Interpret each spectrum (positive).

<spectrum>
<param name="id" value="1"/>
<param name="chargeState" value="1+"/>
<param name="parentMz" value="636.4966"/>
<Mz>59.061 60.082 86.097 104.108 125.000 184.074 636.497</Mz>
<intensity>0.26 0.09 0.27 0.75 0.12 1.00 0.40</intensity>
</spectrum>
Tentatively the lipid LPC 26:0 (C34H70NO7P, [M+H]+). Confidence 0.51. Eluted at 402 s.
Peak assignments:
60.082: C3H10N+
86.097: C5H12N+
104.108: C5H14NO+
125.000: C2H6O4P+
184.074: C5H15NO4P+
636.497: C34H71NO7P+ (precursor)

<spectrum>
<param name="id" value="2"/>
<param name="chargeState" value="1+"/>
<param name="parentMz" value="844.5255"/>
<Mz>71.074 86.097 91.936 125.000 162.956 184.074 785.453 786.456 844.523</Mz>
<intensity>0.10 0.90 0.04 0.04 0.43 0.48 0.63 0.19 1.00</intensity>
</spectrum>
Likely the lipid PC 38:6 (C46H80NO8P, [M+K]+). Another ion of the same compound would help confirm this. Confidence 0.75. Eluted at 405 s.
Peak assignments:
86.097: C5H12N+
162.956: C2H5KO4P+
785.453: C43H71KO8P+ (C3H9N lost)
844.523: C46H80KNO8P+ (precursor)

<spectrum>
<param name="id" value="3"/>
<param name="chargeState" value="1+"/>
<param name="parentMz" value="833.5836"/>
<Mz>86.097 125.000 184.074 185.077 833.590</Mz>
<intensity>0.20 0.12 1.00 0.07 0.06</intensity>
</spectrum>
Tentatively the lipid PC 40:7 (C48H82NO8P, [M+H]+). The selected precursor is its M+1 isotope peak. Confidence 0.55. Eluted at 409 s.

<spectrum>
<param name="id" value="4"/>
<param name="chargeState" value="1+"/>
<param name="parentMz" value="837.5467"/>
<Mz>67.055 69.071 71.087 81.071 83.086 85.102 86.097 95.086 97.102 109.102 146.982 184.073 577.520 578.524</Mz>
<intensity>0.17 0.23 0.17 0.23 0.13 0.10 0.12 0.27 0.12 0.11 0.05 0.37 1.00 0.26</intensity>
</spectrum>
By mass alone: 109.102 C8H13+, 97.102 C7H13+, 95.086 C7H11+, 86.097 C5H12N+, 85.102 C6H13+, 83.086 C6H11+, 81.071 C6H9+, 71.087 C5H11+, 69.071 C5H9+, 67.055 C5H7+. Eluted at 424 s.

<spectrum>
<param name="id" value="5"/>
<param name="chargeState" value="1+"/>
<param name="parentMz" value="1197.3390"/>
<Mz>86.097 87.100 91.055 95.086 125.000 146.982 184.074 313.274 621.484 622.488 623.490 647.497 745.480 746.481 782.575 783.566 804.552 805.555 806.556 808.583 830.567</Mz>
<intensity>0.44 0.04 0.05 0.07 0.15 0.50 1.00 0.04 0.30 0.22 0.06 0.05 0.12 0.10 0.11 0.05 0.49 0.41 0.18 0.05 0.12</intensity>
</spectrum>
By mass alone: 95.086 C7H11+, 91.055 C7H7+, 86.097 C5H12N+. Eluted at 435 s.

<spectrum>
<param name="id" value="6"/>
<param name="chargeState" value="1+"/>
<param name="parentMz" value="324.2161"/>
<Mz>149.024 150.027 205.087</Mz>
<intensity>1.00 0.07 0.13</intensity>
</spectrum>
[M+NH4]+ of C18H26O4; a weak lead is 2-O-(3-methylbutyl) 1-O-pentyl benzene-1,2-dicarboxylate, CCCCCOC(=O)c1ccccc1C(=O)OCCC(C)C or something close to it. Likely class: Benzene and substituted derivatives. Confidence 0.51. Eluted at 455 s.
Peak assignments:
149.024: C8H5O3+

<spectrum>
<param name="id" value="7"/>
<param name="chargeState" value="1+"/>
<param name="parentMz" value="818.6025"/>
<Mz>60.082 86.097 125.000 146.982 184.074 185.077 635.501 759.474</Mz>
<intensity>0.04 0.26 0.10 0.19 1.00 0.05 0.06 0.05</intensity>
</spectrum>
C48H85NO7P+; most likely C48H84NO7P as [M+H]+. No structure assigned. Likely class: Glycerophospholipids. Confidence 0.88. Eluted at 475 s.
Peak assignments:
60.082: C3H10N+
86.097: C5H12N+
125.000: C2H6O4P+
184.074: C5H15NO4P+
635.501: C35H72O7P+

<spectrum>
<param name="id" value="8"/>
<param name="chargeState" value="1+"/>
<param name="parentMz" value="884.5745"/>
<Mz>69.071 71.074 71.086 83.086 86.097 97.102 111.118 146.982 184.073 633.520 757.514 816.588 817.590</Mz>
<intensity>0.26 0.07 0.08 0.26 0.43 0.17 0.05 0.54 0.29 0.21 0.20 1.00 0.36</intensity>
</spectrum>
By mass alone: 97.102 C7H13+, 86.097 C5H12N+, 83.086 C6H11+, 71.086 C5H11+, 69.071 C5H9+. Eluted at 494 s.

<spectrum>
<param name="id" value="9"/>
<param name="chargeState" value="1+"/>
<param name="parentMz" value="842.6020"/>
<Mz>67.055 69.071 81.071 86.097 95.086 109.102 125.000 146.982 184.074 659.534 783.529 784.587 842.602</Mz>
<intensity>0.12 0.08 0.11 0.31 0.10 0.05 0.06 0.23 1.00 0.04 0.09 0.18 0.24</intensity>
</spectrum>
Tentative composition C48H86NNaO7P+. Another ion of the same compound would help confirm this. Confidence 0.65. Eluted at 508 s.
Peak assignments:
67.055: C5H7+
69.071: C5H9+
81.071: C6H9+
86.097: C5H12N+
95.086: C7H11+
109.102: C8H13+
146.982: C2H5NaO4P+
783.529: C45H77NaO7P+ (C3H9N lost)
842.602: C48H86NNaO7P+ (precursor)

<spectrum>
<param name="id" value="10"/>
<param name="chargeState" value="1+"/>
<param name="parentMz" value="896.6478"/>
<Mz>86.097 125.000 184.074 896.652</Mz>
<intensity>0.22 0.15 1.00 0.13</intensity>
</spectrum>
Tentatively the lipid PC 46:8 (C54H92NO8P, [M+H-H2O]+). Confidence 0.68. Eluted at 520 s.
Peak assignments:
86.097: C5H12N+
125.000: C2H6O4P+
184.074: C5H15NO4P+
896.652: C54H91NO7P+ (precursor)

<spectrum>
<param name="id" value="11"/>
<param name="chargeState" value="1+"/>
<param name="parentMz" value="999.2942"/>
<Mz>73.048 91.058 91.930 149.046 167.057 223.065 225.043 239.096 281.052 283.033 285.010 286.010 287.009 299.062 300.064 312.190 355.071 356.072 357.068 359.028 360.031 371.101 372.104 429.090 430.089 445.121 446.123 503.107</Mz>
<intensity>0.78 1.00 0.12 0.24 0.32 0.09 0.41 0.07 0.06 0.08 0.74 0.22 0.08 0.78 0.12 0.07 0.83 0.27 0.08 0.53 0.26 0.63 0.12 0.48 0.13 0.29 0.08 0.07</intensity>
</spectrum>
Likely siloxane background ion. Confidence 0.95. Eluted at 532 s.

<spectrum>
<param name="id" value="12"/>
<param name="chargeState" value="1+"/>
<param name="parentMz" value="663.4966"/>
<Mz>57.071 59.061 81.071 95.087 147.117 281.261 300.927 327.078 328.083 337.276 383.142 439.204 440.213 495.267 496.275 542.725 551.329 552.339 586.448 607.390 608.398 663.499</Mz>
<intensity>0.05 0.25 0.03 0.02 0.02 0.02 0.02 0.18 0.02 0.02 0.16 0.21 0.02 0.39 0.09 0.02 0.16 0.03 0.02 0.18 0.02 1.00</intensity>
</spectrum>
The ion is C41H68NaO5+. Another ion of the same compound would help confirm this. Much of the strong signal is not assigned to this ion. Eluted at 539 s.

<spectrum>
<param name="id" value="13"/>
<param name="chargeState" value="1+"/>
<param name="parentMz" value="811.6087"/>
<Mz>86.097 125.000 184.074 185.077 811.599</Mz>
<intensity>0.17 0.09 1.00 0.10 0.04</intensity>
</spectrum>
Tentative composition C46H85NO8P+. The selected precursor is its M+1 isotope peak. Confidence 0.55. Eluted at 540 s.

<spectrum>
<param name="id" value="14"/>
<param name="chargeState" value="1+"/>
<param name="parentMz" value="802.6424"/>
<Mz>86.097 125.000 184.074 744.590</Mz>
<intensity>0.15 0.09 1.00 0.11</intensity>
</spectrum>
Tentatively the lipid SM 39:3;O3 (C44H85N2O7P, [M+NH4]+). Confidence 0.61. Eluted at 567 s.
Peak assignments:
86.097: C5H12N+
125.000: C2H6O4P+
744.590: C42H83NO7P+ (C2H6N2 lost)

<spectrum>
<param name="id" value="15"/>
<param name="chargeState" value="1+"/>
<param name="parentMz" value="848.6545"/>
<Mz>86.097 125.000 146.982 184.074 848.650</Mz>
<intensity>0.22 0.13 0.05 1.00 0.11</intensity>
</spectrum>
C50H91NO7P+; most likely C50H90NO7P as [M+H]+. No structure assigned. Confidence 0.88. Eluted at 580 s.
Peak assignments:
86.097: C5H12N+
125.000: C2H6O4P+
184.074: C5H15NO4P+
848.650: C50H91NO7P+ (precursor)

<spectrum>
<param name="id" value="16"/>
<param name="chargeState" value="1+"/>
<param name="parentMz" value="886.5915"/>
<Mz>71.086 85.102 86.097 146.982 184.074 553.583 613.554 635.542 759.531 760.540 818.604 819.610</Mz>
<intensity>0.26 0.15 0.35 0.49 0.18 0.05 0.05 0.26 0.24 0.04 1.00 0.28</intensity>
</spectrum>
By mass alone: 86.097 C5H12N+, 85.102 C6H13+, 71.086 C5H11+. Eluted at 592 s.

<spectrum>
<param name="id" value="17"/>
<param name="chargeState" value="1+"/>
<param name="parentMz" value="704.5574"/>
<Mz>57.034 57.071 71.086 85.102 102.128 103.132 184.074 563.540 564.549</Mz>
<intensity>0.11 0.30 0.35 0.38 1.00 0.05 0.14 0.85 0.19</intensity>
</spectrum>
Tentative composition C39H79NO7P+. Confidence 0.74. Eluted at 619 s.
Peak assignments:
57.034: C3H5O+
57.071: C4H9+
71.086: C5H11+
85.102: C6H13+
102.128: C6H16N+
184.074: C5H15NO4P+
563.540: C37H71O3+

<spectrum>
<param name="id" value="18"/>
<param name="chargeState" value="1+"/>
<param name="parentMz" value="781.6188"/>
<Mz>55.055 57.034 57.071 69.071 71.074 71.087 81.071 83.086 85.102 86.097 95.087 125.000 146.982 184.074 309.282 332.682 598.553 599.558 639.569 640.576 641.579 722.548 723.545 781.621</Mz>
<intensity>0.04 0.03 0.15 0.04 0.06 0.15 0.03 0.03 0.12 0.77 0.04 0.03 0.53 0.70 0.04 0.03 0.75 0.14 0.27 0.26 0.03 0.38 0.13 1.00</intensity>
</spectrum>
Tentative composition C43H87N2NaO6P+. Confidence 0.75. Eluted at 621 s.
Peak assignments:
55.055: C4H7+
57.034: C3H5O+
57.071: C4H9+
69.071: C5H9+
71.087: C5H11+
81.071: C6H9+
83.086: C6H11+
85.102: C6H13+
86.097: C5H12N+
95.087: C7H11+
309.282: C20H37O2+
722.548: C40H78NNaO6P+ (C3H9N lost)
723.545: C39H77N2NaO6P+ (C4H10 lost)
781.621: C43H87N2NaO6P+ (precursor)

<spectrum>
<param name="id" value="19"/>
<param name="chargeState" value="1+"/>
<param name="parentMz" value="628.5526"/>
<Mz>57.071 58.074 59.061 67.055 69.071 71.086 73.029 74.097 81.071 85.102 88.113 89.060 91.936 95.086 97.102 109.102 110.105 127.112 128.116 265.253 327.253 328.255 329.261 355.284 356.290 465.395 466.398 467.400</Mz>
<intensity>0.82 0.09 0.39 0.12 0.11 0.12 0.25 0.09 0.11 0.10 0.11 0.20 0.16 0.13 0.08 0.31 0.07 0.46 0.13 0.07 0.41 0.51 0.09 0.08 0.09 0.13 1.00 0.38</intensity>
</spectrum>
The ion is C37H74NO6+. Confidence 1.00. Eluted at 634 s.
Peak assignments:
57.071: C4H9+
67.055: C5H7+
69.071: C5H9+
71.086: C5H11+
73.029: C3H5O2+
81.071: C6H9+
85.102: C6H13+
95.086: C7H11+
97.102: C7H13+
109.102: C8H13+
127.112: C8H15O+
265.253: C18H33O+
327.253: C19H35O4+
355.284: C21H39O4+

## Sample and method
Species: Homo sapiens
Study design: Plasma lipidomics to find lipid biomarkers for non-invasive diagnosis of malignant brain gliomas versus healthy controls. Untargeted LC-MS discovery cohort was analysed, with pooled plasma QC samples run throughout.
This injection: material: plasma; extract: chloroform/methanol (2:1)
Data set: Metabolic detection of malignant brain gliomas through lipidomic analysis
Tags: Malignant brain gliomas, Lipidomics
